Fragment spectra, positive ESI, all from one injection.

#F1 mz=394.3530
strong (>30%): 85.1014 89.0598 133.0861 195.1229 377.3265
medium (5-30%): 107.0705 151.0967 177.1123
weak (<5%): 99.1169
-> Low-mass fragments fit 151.0967 C6H15O4+, 107.0705 C4H11O3+, 89.0598 C4H9O2+, 85.1014 C6H13+. Commonly read as 89.0598 (polyethylene glycol unit), though other structures fit. No formula scored well. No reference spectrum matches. Retention 10.9 min.

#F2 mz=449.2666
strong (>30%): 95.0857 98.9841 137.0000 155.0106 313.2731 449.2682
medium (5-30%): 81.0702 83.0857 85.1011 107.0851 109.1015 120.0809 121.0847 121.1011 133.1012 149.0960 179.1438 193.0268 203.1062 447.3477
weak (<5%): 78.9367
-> Low-mass fragments fit 149.0960 C10H13O+, 121.1011 C9H13+, 120.0809 C8H10N+, 109.1015 C8H13+, 107.0851 C8H11+, 95.0857 C7H11+, 85.1011 C6H13+, 83.0857 C6H11+, 81.0702 C6H9+. Commonly read as 120.0809 (phenylalanine immonium), though other structures fit. No formula scored well. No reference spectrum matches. Retention 10.8 min.

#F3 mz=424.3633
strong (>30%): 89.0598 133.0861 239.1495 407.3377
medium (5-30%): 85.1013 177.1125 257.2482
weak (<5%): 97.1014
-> Low-mass fragments fit 89.0598 C4H9O2+, 85.1013 C6H13+. Commonly read as 89.0598 (polyethylene glycol unit), though other structures fit. No formula scored well. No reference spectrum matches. Retention 10.9 min.

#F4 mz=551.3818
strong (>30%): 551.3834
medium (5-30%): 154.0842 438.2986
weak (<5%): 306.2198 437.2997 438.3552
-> No formula scored well. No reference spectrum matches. Retention 10.9 min.

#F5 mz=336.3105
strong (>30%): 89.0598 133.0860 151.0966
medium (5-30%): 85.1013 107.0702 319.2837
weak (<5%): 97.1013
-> Low-mass fragments fit 151.0966 C6H15O4+, 107.0702 C4H11O3+, 89.0598 C4H9O2+, 85.1013 C6H13+. Commonly read as 89.0598 (polyethylene glycol unit), though other structures fit. No formula scored well. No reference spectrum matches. Retention 10.9 min.

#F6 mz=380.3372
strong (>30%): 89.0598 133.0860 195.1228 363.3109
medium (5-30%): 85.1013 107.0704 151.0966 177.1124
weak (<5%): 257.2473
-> Low-mass fragments fit 151.0966 C6H15O4+, 107.0704 C4H11O3+, 89.0598 C4H9O2+, 85.1013 C6H13+. Commonly read as 89.0598 (polyethylene glycol unit), though other structures fit. No formula scored well. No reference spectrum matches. Retention 10.9 min.

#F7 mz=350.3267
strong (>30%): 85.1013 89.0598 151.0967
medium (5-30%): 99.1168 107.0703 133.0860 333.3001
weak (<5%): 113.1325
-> Low-mass fragments fit 151.0967 C6H15O4+, 107.0703 C4H11O3+, 99.1168 C7H15+, 89.0598 C4H9O2+, 85.1013 C6H13+. Commonly read as 89.0598 (polyethylene glycol unit), though other structures fit. No formula scored well. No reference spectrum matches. Retention 10.9 min.

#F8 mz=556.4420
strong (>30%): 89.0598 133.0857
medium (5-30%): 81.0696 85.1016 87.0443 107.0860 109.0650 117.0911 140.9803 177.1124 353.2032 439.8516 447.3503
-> Low-mass fragments fit 117.0911 C6H13O2+, 109.0650 C7H9O+, 107.0860 C8H11+, 89.0598 C4H9O2+, 87.0443 C4H7O2+, 85.1016 C6H13+, 81.0696 C6H9+. Commonly read as 89.0598 (polyethylene glycol unit), though other structures fit. No formula scored well. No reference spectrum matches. Retention 10.9 min.

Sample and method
Source given for the study: environmental samples
Mass spectrometer: Q Exactive
Study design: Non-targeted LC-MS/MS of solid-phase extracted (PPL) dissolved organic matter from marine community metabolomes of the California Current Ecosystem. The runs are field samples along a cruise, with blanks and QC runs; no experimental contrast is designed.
Run details: material: seawater dissolved organic matter; method: C18 reverse phase, positive ESI, Q Exactive; extract: PPL solid-phase extraction, methanol elution; latitude and longitude as deposited: 34.85 N, 121.42 W
Data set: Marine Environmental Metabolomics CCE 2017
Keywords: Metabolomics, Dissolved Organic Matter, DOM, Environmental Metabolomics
